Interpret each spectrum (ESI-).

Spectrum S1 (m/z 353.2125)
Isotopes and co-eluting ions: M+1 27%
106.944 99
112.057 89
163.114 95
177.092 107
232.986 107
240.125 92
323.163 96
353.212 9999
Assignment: Tentative composition C23H29O3-. Observed at 34.4 min. Collision energy 21.5.

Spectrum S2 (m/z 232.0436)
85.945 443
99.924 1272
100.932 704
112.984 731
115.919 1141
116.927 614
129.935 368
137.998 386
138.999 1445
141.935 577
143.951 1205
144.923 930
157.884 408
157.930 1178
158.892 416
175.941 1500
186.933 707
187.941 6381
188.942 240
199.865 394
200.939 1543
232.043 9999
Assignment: Likely inorganic or metal-containing ion. Estimated probability 0.80. The spectrum may be mixed. Observed at 34.4 min. Collision energy 21.5.

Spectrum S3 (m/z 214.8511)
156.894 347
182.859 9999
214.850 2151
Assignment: Likely inorganic or metal-containing ion. A better scan would help confirm this. Estimated probability 0.78. The spectrum may be mixed. Observed at 34.4 min. Collision energy 21.5.

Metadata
Species: Solanum lycopersicum
Mass spectrometer: Thermo Q Exactive Plus Orbitrap
Run details: strain: Moneymaker; treatment: control (no waterlogging); material: roots; method: C30 reversed phase, negative mode; extract: isopropanol/chloroform/methanol lipid extraction; chromatography: Reversed phase; Thermo Accucore C30 (150 x 2.1mm,2.6um)
Study: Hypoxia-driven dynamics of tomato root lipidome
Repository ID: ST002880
